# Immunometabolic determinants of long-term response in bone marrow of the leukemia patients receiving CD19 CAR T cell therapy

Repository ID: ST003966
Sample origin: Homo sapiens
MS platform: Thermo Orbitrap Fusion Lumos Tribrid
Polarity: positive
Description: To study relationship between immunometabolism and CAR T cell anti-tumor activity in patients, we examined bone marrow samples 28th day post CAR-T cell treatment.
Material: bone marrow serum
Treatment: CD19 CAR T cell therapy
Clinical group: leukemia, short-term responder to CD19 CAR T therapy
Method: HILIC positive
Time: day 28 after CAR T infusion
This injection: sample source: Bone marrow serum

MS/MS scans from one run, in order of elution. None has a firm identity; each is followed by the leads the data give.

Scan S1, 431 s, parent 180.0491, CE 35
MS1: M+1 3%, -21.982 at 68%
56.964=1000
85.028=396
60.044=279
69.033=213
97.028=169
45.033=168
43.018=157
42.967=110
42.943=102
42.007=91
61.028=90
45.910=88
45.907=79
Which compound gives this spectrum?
The ion is C4H7N5NaO2+. This ion alone may not settle the call.

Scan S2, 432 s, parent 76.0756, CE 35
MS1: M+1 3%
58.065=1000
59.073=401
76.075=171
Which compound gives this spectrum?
The ion is C3H10NO+. Likely class: Organonitrogen compounds. May be an in-source fragment. Confidence 1.00.
Fragment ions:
  76.075: C3H10NO+ precursor
  58.065: C3H8N+ (loss of H2O)

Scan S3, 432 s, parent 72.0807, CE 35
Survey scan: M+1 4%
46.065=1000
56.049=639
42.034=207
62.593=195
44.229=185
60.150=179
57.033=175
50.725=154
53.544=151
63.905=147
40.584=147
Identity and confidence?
The ion is C4H10N+. Likely class: Organonitrogen compounds. May be an in-source fragment. Confidence 0.97.
Fragment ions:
  56.049: C3H6N+ (loss of CH4)
  46.065: C2H8N+ (loss of C2H2)
  42.034: C2H4N+ (loss of C2H6)
